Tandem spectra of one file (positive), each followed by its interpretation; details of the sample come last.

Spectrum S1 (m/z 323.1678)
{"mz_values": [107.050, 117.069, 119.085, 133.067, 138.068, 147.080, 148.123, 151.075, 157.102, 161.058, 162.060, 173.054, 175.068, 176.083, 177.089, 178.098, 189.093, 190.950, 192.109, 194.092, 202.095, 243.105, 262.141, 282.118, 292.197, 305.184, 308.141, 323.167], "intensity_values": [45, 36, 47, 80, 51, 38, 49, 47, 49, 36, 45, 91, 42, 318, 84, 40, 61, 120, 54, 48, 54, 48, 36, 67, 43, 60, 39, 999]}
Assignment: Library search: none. No confident formula. Small ions: 117.069 C9H9+, 107.050 C7H7O+. Eluted at 5.4 min.

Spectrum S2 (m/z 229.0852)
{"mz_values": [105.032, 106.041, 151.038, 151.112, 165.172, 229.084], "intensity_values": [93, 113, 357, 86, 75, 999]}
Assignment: Tentatively oxybenzone, COc1ccc(C(=O)c2ccccc2)c(O)c1 or a related isomer (C14H12O3, [M+H]+). Likely class: Benzene and substituted derivatives. (p = 0.52). Eluted at 5.5 min.
Fragment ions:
- 106.041 C7H6O+•
- 151.038 C8H7O3+ (C6H6 lost)
- 229.084 C14H13O3+ (precursor)
Ranked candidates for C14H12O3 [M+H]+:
- oxybenzone, COc1ccc(C(=O)c2ccccc2)c(O)c1: 0.48
- (2-hydroxy-5-methoxyphenyl)-phenylmethanone, COc1ccc(O)c(C(=O)c2ccccc2)c1: 0.07
- (4-hydroxy-3-methoxyphenyl)-phenylmethanone, COc1cc(C(=O)c2ccccc2)ccc1O: 0.04
- something else: 0.41

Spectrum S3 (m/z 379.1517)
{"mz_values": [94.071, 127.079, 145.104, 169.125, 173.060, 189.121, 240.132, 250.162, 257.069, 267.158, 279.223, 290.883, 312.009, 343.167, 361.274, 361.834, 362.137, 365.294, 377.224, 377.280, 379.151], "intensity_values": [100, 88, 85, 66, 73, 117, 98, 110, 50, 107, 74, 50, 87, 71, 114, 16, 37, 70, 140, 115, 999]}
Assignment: Composition C21H24NaO5+; not identified further. Another ion of the same compound would help confirm this. Eluted at 5.5 min.

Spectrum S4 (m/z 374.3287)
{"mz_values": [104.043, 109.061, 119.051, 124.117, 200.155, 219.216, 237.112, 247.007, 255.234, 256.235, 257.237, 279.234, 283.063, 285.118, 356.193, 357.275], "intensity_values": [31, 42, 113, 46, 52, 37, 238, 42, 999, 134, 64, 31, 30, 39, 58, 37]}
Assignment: Ion formula probably C21H44NO4+. This scan alone may not settle the call. Eluted at 5.5 min.

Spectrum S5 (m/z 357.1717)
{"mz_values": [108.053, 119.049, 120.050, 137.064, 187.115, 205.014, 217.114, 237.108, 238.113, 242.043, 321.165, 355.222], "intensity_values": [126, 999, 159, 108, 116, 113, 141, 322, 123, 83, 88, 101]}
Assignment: Ion formula probably C21H25O5+. This scan alone may not settle the call. Eluted at 5.5 min.

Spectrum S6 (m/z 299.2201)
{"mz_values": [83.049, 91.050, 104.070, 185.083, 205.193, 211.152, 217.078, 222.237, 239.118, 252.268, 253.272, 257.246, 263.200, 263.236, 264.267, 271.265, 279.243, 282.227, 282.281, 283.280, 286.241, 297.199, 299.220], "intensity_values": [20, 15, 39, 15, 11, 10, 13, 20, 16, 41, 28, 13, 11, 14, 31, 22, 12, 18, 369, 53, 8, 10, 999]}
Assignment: Ion formula probably C17H31O4+. This scan alone may not settle the call. Eluted at 5.5 min.

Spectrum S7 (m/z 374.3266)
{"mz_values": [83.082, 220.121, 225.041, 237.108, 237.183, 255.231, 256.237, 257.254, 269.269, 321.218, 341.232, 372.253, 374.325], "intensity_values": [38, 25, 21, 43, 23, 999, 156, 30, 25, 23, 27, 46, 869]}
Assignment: Ion formula probably C21H44NO4+. This scan alone may not settle the call. (p = 0.88). Eluted at 5.5 min.
Fragment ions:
- 255.231 C16H31O2+
- 374.325 C21H44NO4+ (precursor)

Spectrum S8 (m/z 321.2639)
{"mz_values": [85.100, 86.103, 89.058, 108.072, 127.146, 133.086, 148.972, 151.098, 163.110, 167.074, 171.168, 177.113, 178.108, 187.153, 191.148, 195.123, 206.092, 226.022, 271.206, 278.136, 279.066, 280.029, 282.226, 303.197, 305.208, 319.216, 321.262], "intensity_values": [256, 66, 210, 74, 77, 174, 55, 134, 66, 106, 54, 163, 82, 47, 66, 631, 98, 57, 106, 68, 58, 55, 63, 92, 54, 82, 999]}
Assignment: Ion formula probably C17H37O5+. Likely class: Organooxygen compounds. (p = 0.57). Eluted at 5.6 min.
Fragment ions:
- 85.100 C6H13+
- 163.110 C11H15O+
- 195.123 C8H19O5+
- 321.262 C17H37O5+ (precursor)
Ranked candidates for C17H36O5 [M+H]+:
- 2-[2-[2-(2-nonoxyethoxy)ethoxy]ethoxy]ethanol, CCCCCCCCCOCCOCCOCCOCCO: 0.19
- 2-[2-[2-[2-(2-methyloctoxy)ethoxy]ethoxy]ethoxy]ethanol, CCCCCCC(C)COCCOCCOCCOCCO: 0.04
- something else: 0.77

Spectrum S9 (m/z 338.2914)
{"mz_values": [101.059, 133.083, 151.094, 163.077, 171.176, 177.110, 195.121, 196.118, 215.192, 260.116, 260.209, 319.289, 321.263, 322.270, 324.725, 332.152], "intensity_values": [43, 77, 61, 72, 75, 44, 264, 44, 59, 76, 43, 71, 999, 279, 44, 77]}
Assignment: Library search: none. No confident formula. Eluted at 5.6 min.

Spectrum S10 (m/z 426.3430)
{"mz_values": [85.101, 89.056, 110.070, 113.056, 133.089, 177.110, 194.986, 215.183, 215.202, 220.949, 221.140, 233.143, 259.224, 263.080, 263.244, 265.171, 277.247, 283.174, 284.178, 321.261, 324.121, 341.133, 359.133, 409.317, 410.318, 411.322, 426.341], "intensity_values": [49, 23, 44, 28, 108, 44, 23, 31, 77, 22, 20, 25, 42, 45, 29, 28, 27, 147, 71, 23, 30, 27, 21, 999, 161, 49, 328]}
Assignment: Likely formula C21H44O7 ([M+NH4]+, ion C21H48NO7+). Likely class: Organooxygen compounds. (p = 0.77). Eluted at 5.6 min.
Fragment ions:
- 85.101 C6H13+
- 283.174 C12H27O7+
- 409.317 C21H45O7+ (NH3 lost)
- 426.341 C21H48NO7+ (precursor)
Ranked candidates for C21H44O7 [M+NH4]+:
- CCCCCCCCCOCCOCCOCCOCCOCCOCCO: 0.52
- something else: 0.48

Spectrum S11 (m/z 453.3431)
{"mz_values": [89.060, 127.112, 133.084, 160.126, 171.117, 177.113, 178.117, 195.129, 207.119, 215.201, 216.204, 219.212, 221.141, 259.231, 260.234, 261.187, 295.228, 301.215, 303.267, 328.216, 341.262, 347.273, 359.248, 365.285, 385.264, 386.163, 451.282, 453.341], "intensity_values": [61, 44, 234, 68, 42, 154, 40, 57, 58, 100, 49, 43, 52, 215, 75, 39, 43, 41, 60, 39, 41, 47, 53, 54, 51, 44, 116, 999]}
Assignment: Composition C23H49O8+; not identified further. This scan alone may not settle the call. Eluted at 5.6 min.

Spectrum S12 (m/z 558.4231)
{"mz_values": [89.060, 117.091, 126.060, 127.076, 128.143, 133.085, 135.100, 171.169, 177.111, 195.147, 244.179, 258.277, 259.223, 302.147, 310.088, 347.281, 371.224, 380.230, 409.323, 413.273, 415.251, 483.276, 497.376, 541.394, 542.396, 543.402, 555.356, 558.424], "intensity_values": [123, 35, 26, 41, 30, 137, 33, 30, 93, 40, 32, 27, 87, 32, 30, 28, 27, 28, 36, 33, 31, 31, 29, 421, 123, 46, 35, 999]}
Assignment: Likely formula C27H56O10 ([M+NH4]+, ion C27H60NO10+). Likely class: Organooxygen compounds. This scan alone may not settle the call. (p = 0.90). Eluted at 5.6 min.
Fragment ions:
- 89.060 C4H9O2+
- 117.091 C6H13O2+
- 127.076 C7H11O2+
- 133.085 C6H13O3+
- 177.111 C8H17O4+
- 302.147 C10H24NO9+
- 413.273 C19H41O9+
- 415.251 C18H39O10+
- 541.394 C27H57O10+ (NH3 lost)
- 558.424 C27H60NO10+ (precursor)
Ranked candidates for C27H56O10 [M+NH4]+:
- CCCCCCCCCOCCOCCOCCOCCOCCOCCOCCOCCOCCO: 0.43
- something else: 0.57

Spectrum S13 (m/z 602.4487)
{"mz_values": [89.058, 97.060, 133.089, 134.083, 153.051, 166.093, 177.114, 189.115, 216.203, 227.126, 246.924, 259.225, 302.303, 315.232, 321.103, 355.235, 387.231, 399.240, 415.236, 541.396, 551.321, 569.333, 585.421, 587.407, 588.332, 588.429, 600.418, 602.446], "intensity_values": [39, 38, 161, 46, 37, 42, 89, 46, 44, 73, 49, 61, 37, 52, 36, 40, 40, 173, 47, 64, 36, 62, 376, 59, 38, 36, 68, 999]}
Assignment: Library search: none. No confident formula. Mass differences fit NH3 to 585.421. Eluted at 5.6 min.

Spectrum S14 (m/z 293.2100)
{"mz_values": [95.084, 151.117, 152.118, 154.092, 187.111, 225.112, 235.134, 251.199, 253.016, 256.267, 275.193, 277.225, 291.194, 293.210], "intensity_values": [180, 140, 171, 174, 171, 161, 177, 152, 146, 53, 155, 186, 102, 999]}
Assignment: Ion formula probably C18H29O3+. This scan alone may not settle the call. Eluted at 5.7 min.

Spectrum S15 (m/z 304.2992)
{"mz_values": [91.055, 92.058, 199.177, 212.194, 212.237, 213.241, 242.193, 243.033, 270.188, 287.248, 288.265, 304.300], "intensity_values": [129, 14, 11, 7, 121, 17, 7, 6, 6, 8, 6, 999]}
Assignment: Likely formula C21H38N ([M]+, ion C21H38N+). Likely class: Benzene and substituted derivatives. This scan alone may not settle the call. (p = 0.84). Eluted at 5.7 min.
Fragment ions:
- 91.055 C7H7+
- 212.237 C14H30N+ (C7H8 lost)
- 304.300 C21H38N+ (precursor)
Ranked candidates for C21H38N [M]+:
- Benzododecinium, CCCCCCCCCCCC[N+](C)(C)Cc1ccccc1: 0.30
- benzyl-dodecan-2-yl-dimethylazanium, CCCCCCCCCCC(C)[N+](C)(C)Cc1ccccc1: 0.05
- something else: 0.65

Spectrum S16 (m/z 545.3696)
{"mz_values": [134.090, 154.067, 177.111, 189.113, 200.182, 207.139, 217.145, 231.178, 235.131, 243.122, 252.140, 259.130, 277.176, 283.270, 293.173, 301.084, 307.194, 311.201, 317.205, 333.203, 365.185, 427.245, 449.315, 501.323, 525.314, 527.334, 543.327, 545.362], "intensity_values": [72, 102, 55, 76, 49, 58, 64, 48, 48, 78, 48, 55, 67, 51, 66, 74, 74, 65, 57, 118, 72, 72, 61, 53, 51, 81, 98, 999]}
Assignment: Ion formula probably C27H54NaO9+. Another ion of the same compound would help confirm this. Eluted at 5.7 min.

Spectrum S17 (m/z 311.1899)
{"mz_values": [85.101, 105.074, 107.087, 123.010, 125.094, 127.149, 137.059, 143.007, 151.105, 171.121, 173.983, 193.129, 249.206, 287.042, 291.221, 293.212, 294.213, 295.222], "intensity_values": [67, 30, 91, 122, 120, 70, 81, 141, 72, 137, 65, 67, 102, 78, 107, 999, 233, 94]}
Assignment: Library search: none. No confident formula. Small ions: 127.149 C9H19+, 85.101 C6H13+. Eluted at 5.7 min.

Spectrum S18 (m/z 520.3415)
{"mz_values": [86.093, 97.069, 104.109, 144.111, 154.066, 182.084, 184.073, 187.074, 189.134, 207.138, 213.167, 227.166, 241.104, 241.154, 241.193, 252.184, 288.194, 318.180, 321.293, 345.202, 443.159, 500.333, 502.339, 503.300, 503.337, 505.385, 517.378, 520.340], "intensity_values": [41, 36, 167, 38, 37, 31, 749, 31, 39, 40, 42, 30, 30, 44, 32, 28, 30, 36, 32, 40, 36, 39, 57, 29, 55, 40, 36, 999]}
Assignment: Tentatively the lipid LPC 18:2 (C26H50NO7P, [M+H]+). (p = 0.58). Eluted at 5.8 min.
Fragment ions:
- 154.066 C11H8N+
- 184.073 C5H15NO4P+
- 207.138 C13H19O2+
- 241.193 C18H25+
- 318.180 C15H29NO4P+
- 345.202 C14H34O7P+
- 520.340 C26H51NO7P+ (precursor)

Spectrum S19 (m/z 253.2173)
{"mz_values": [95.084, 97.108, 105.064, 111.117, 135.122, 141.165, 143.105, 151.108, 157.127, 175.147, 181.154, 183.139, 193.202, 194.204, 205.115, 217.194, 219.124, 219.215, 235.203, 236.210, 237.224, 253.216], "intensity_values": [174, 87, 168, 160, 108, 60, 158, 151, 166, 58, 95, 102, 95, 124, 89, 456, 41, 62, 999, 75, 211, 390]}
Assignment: Ion formula probably C16H29O2+. Eluted at 5.8 min.

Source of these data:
Source: Homo sapiens
Instrument: maXis
Preparation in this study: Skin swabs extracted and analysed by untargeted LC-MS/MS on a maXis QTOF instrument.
Clinical group: psoriasis
Material: skin swab
Project: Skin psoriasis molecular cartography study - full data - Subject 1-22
Tags: Skin, Psoriasis
